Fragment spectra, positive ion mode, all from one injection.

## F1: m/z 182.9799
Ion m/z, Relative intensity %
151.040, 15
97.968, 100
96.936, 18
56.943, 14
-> Reads as inorganic or metal-containing ion. This scan alone may not settle the call. Estimated probability 0.77. It comes off at 10.0 min.

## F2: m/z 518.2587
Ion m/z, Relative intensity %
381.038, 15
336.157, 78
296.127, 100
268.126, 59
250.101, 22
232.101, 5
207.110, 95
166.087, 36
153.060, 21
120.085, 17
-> Candidate ion formulas, none certain: C28H40NO6S+ (94% of fragment height). It comes off at 12.3 min.

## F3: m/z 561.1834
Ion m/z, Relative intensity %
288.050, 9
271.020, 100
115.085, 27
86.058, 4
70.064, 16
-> Low-mass fragments fit 115.085 C5H11N2O+, 70.064 C4H8N+. Commonly read as 70.064 (proline immonium), though other structures fit. It comes off at 12.7 min.

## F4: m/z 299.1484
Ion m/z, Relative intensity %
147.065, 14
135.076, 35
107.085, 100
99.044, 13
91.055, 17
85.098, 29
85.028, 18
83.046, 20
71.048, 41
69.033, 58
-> Ion C15H23O6+, likely [M+H]+ of C15H22O6; structure open. Estimated probability 0.88. It comes off at 12.8 min.
Fragment ions: m/z 69.033 C4H5O+; m/z 71.048 C4H7O+; m/z 85.028 C4H5O2+; m/z 91.055 C7H7+; m/z 99.044 C5H7O2+; m/z 107.085 C8H11+; m/z 147.065 C6H11O4+
Candidates for C15H22O6 [M+H]+, with the chance of each: Cc1ccc(C2OC(CO)C(O)C(C(O)CO)O2)cc1C: 0.11; not listed: 0.89

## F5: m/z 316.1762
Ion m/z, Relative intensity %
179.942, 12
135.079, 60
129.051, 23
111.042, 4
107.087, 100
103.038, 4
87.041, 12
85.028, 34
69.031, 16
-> Low-mass fragments fit 107.087 C8H11+. It comes off at 12.9 min.

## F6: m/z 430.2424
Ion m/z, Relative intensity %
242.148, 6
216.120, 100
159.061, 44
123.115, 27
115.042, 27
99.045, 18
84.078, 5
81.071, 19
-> Best ion formula, uncertain: C21H36NO8+. This scan alone may not settle the call. Much of the strong signal is not assigned to this ion. It comes off at 13.0 min.

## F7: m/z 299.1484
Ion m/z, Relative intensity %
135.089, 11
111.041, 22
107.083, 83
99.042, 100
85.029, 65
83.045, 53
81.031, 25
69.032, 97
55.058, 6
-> Ion formula C15H23O6+; adduct and structure open. This scan alone may not settle the call. Much of the strong signal is not assigned to this ion. It comes off at 13.1 min.

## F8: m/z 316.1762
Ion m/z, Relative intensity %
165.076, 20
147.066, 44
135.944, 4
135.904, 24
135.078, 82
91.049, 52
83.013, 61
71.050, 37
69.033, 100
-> Not annotated. It comes off at 13.1 min.

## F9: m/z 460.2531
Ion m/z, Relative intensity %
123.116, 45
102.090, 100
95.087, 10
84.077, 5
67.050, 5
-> Low-mass fragments fit 95.087 C7H11+. Candidate ion formulas, none certain: C20H39NNaO9+ (78% of fragment height). It comes off at 13.2 min.

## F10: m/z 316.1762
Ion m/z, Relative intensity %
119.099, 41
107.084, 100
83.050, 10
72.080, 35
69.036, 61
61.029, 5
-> Low-mass fragments fit 72.080 C4H10N+, 61.029 C2H5O2+. It comes off at 13.2 min.

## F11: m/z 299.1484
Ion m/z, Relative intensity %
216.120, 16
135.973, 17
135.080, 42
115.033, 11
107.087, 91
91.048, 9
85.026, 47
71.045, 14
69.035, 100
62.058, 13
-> Best ion formula, uncertain: C15H23O6+. Estimated probability 0.85. It comes off at 13.3 min.
Fragment ions: m/z 69.035 C4H5O+; m/z 85.026 C4H5O2+; m/z 107.087 C8H11+; m/z 135.080 C9H11O+

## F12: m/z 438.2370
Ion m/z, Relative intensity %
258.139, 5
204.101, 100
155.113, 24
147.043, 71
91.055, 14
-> Likely Dicoumaroyl Spermidine, O=C(C=Cc1ccc(O)cc1)NCCCCNCCCNC(=O)C=Cc1ccc(O)cc1 (C25H31N3O4, [M+H]+). Estimated probability 0.82. It comes off at 13.3 min.
Fragment ions: m/z 91.055 C7H7+ benzyl/tropylium; m/z 147.043 C9H7O2+ coumaroyl acylium; m/z 204.101 C12H14NO2+
Candidates for C25H31N3O4 [M+H]+, with the chance of each: Dicoumaroyl Spermidine, O=C(C=Cc1ccc(O)cc1)NCCCCNCCCNC(=O)C=Cc1ccc(O)cc1: 0.82; not listed: 0.18

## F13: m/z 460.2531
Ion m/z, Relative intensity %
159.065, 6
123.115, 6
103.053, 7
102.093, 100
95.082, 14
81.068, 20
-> Candidate ion formulas, none certain: C20H39NNaO9+ (100% of fragment height). It comes off at 13.3 min.

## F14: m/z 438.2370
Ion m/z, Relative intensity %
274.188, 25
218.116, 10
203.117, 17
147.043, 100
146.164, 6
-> [M+H]+ of C25H31N3O4; a weak lead is Dicoumaroyl Spermidine, O=C(C=Cc1ccc(O)cc1)NCCCCNCCCNC(=O)C=Cc1ccc(O)cc1 or something close to it. Estimated probability 0.63. It comes off at 13.3 min.
Fragment ions: m/z 146.164 C7H20N3+; m/z 147.043 C9H7O2+; m/z 203.117 C12H15N2O+
Candidates for C25H31N3O4 [M+H]+, with the chance of each: Dicoumaroyl Spermidine, O=C(C=Cc1ccc(O)cc1)NCCCCNCCCNC(=O)C=Cc1ccc(O)cc1: 0.49; not listed: 0.51

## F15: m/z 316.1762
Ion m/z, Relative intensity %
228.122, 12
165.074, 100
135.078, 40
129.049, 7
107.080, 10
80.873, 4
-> Best ion formula, uncertain: C15H26NO6+. Another ion of the same compound would help confirm this. Estimated probability 0.58. It comes off at 13.4 min.
Fragment ions: m/z 165.074 C6H13O5+; m/z 228.122 C11H18NO4+

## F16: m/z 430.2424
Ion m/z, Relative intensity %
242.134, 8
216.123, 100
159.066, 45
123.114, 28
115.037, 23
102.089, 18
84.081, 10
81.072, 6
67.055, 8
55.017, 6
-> Likely COC(=O)CCC(=O)OCCN1C(C)(C)CC(OC(=O)CCC(=O)OC)CC1(C)C (C21H35NO8, [M+H]+). Class: Carboxylic acids and derivatives. Estimated probability 0.77. It comes off at 13.5 min.
Fragment ions: m/z 55.017 C3H3O+; m/z 67.055 C5H7+; m/z 84.081 C5H10N+ tetrahydropyridinium (piperidine type); m/z 115.037 C5H7O3+; m/z 159.066 C7H11O4+; m/z 216.123 C10H18NO4+
Candidates for C21H35NO8 [M+H]+, with the chance of each: COC(=O)CCC(=O)OCCN1C(C)(C)CC(OC(=O)CCC(=O)OC)CC1(C)C: 0.77; not listed: 0.23

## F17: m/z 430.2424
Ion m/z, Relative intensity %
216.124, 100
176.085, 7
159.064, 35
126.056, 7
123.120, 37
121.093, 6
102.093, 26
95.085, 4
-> Likely COC(=O)CCC(=O)OCCN1C(C)(C)CC(OC(=O)CCC(=O)OC)CC1(C)C (C21H35NO8, [M+H]+). Estimated probability 0.75. It comes off at 13.7 min.
Fragment ions: m/z 95.085 C7H11+; m/z 102.093 C5H12NO+; m/z 126.056 C6H8NO2+; m/z 159.064 C7H11O4+; m/z 216.124 C10H18NO4+
Candidates for C21H35NO8 [M+H]+, with the chance of each: COC(=O)CCC(=O)OCCN1C(C)(C)CC(OC(=O)CCC(=O)OC)CC1(C)C: 0.75; not listed: 0.25

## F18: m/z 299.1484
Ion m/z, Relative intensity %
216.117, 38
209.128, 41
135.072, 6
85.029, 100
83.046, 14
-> Ion C15H23O6+, likely [M+H]+ of C15H22O6; structure open. This scan alone may not settle the call. Estimated probability 0.76. It comes off at 13.7 min.
Fragment ions: m/z 85.029 C4H5O2+
Candidates for C15H22O6 [M+H]+, with the chance of each: Cc1ccc(C2OCC(O)C(C(O)C(O)CO)O2)cc1C: 0.10; Cc1ccc(C2OC(CO)C(O)C(C(O)CO)O2)cc1C: 0.08; Cc1ccc(C2OCC(O)C(C(O)C(O)CO)O2)c(C)c1: 0.04; not listed: 0.78

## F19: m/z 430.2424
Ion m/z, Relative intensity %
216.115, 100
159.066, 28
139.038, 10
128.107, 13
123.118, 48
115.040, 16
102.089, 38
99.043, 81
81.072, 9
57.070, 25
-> Likely COC(=O)CCC(=O)OCCN1C(C)(C)CC(OC(=O)CCC(=O)OC)CC1(C)C (C21H35NO8, [M+H]+). This scan alone may not settle the call. Estimated probability 0.73. It comes off at 13.7 min.
Fragment ions: m/z 57.070 C4H9+; m/z 81.072 C6H9+; m/z 99.043 C5H7O2+; m/z 102.089 C5H12NO+; m/z 115.040 C5H7O3+; m/z 123.118 C9H15+; m/z 128.107 C7H14NO+; m/z 139.038 C7H7O3+; m/z 159.066 C7H11O4+
Candidates for C21H35NO8 [M+H]+, with the chance of each: COC(=O)CCC(=O)OCCN1C(C)(C)CC(OC(=O)CCC(=O)OC)CC1(C)C: 0.73; not listed: 0.27

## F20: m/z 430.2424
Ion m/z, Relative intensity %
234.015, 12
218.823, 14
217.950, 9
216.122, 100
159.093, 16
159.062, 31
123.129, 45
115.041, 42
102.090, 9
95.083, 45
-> Ion formula C21H36NO8+; adduct and structure open. This scan alone may not settle the call. It comes off at 14.0 min.

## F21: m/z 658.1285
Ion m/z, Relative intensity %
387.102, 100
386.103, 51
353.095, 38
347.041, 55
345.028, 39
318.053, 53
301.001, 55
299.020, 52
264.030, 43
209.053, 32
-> Candidate ion formulas, none certain: C27H32NO14S2+ (100% of fragment height). It comes off at 14.3 min.

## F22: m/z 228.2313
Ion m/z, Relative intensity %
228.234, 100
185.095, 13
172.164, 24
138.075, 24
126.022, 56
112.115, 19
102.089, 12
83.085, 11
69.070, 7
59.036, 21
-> Best ion formula, uncertain: C14H30NO+. This scan alone may not settle the call. Much of the strong signal is not assigned to this ion. It comes off at 14.4 min.

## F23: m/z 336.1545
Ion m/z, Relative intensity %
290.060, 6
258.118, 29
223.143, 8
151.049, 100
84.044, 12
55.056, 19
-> Low-mass fragments fit 55.056 C4H7+. Candidate ion formulas, none certain: C16H22N3O5+ (91% of fragment height). It comes off at 15.0 min.

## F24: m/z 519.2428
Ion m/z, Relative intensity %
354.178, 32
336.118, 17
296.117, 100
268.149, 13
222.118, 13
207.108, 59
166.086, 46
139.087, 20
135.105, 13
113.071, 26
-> Low-mass fragments fit 113.071 C5H9N2O+. It comes off at 15.6 min.

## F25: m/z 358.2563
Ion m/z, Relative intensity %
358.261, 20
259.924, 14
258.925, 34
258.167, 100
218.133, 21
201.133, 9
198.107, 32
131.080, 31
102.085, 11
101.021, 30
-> Ion formula C19H36NO5+; adduct and structure open. This scan alone may not settle the call. It comes off at 15.7 min.

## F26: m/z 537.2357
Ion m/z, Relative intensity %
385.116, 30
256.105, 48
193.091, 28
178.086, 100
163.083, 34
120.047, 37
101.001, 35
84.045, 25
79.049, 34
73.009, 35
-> Low-mass fragments fit 84.045 C4H6NO+. Commonly read as 84.045 (glutamate or glutamine fragment), though other structures fit. It comes off at 15.7 min.

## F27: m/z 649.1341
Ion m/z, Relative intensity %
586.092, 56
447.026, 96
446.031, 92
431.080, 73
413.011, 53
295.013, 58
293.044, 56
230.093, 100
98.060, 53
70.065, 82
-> Low-mass fragments fit 70.065 C4H8N+. Commonly read as 70.065 (proline immonium), though other structures fit. It comes off at 15.9 min.

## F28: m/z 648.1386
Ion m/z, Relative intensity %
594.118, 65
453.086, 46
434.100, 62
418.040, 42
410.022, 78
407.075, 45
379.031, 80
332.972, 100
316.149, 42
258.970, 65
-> Candidate ion formulas, none certain: C32H26NO14+ (91% of fragment height); C29H30NO14S+ (96% of fragment height). It comes off at 15.9 min.

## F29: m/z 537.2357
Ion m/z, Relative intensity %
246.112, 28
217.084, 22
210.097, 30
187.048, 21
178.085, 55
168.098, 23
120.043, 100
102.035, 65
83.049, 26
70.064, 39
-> Low-mass fragments fit 70.064 C4H8N+. Commonly read as 70.064 (proline immonium), though other structures fit. It comes off at 16.1 min.

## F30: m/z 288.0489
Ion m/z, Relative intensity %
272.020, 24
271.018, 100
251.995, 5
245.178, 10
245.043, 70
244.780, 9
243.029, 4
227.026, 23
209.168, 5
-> Precursor loses HNCO to 245.043. Candidate ion formulas, none certain: C7H15NO9P+ (57% of fragment height). It comes off at 16.3 min.

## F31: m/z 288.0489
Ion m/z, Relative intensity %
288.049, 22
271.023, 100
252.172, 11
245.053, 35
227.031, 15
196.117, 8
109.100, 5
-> Precursor loses NH3 to 271.023. Candidate ion formulas, none certain: C15H11FNO2S+ (62% of fragment height). It comes off at 16.3 min.

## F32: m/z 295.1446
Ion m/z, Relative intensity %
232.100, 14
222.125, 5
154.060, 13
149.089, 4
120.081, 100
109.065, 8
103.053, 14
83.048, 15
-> Best ion formula, uncertain: C18H19N2O2+. Estimated probability 0.56. It comes off at 16.6 min.
Fragment ions: m/z 83.048 C5H7O+; m/z 103.053 C8H7+; m/z 109.065 C7H9O+; m/z 120.081 C8H10N+; m/z 222.125 C16H16N+

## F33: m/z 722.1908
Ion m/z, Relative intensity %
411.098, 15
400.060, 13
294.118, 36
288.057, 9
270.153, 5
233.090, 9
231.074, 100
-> No confident match or formula. It comes off at 16.8 min.

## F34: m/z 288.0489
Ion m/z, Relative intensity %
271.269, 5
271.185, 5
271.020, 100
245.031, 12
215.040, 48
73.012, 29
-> Precursor loses NH3 to 271.020. Candidate ion formulas, none certain: C18H10NOS+ (85% of fragment height); C12H12F2NO3S+ (85% of fragment height); C10H14N3O3S2+ (85% of fragment height). It comes off at 16.8 min.

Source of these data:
Organism: Streptomyces sp.
MS platform: 6530A Q-TOF LC/MS
Study design: Extracts of environmental Streptomyces and Nocardia actinobacterial isolates from Mexico were profiled by LC-MS/MS for natural products discovery. The design is a survey of isolates without treatment groups.
Preparation in this study: Bacterial extracts at 300 ng/uL, 2 uL injection, reverse phase C18 LC, positive electrospray ionization on an Agilent 6530A Q-TOF.
Study: Mexican Actinobacterial Isolates
Keywords: Streptomyces, Nocardia, Natural products
MassIVE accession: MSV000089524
